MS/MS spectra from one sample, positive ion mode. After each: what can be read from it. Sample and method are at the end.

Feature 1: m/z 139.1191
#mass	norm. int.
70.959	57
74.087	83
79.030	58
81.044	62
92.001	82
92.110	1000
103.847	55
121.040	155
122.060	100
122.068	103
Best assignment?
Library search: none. No confident formula. tR 12.7 min. Collision energy 53.

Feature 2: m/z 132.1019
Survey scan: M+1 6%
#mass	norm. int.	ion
68.050	20
69.070	85	C5H9+
86.060	42	C4H8NO+
86.097	1000	C5H12N+
87.055	20
90.055	309	C3H8NO2+
132.102	34	C6H14NO2+ precursor
What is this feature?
Tentatively Leucine, CC(C)CC(N)C(=O)O or a related isomer (C6H13NO2, [M+H]+). tR 12.7 min. Collision energy 53.
Chance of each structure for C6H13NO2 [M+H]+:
- Leucine, CC(C)CC(N)C(=O)O: 0.55
- Isoleucine, CCC(C)C(N)C(=O)O: 0.06
- something else: 0.39

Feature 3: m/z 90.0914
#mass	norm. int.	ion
56.050	29
57.058	31
70.065	119
72.081	1000	C4H10N+
90.091	555	C4H12NO+ precursor
What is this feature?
Likely Dimethylethanolamine, CN(C)CCO (C4H11NO, [M+H]+). The spectrum may be mixed. tR 12.6 min. Collision energy 53.
Chance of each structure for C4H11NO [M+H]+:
- Dimethylethanolamine, CN(C)CCO: 0.77
- something else: 0.23

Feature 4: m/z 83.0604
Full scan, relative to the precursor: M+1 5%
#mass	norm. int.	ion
55.000	273
56.050	1000	C3H6N+
60.769	295
72.144	342
Annotation?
Ion formula C4H7N2+; adduct and structure open. A better scan would help confirm this. tR 12.6 min. Collision energy 53.
Chance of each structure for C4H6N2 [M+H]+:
- Fomepizole, Cc1cn[nH]c1: 0.13
- something else: 0.87

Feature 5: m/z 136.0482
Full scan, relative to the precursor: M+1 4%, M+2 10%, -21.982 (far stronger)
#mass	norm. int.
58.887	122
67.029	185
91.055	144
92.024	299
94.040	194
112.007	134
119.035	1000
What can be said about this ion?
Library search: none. No confident formula. Small ions: 94.040 C4H4N3+, 92.024 C4H2N3+, 67.029 C3H3N2+. tR 12.7 min. Collision energy 53.

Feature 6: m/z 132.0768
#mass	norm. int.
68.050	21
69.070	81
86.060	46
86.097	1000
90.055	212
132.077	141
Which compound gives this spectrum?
Ion formula C4H10N3O2+; adduct and structure open. Some main peaks are unassigned, so the spectrum may be mixed. The spectrum may be mixed. tR 12.6 min. Collision energy 53.

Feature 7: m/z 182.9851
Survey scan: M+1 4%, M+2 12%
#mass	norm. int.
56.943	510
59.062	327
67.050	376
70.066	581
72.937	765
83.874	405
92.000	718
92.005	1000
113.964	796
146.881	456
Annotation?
Likely inorganic or metal-containing ion. A better scan would help confirm this. tR 12.6 min. Collision energy 53.

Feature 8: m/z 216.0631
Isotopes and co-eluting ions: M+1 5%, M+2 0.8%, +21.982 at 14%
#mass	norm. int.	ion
55.055	37
57.034	46	C3H5O+
62.060	1000	C2H8NO+
72.081	82	C4H10N+
98.984	855	H4O4P+
116.995	38
155.011	54	C3H8O5P+
155.167	36
173.021	282	C3H10O6P+
198.053	575	C5H13NO5P+
209.933	36
216.064	529	C5H15NO6P+ precursor
What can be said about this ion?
Likely glycerol-3-phosphoethanolamine, NCCOP(=O)(O)OCC(O)CO (C5H14NO6P, [M+H]+). tR 12.7 min. Collision energy 53.
Chance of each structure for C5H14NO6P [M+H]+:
- glycerol-3-phosphoethanolamine, NCCOP(=O)(O)OCC(O)CO: 0.86
- something else: 0.14

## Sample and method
Instrument: Thermo Q Exactive Orbitrap
Preparation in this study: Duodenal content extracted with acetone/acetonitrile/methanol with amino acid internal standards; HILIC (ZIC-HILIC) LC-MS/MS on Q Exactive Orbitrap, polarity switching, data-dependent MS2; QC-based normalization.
Sample: run type: pooled QC; chromatography: HILIC; Merck SeQuant ZIC-HILIC (150 x 2.1 mm, 5 µm); material: Duodenum; sample source: Quality Control
Title: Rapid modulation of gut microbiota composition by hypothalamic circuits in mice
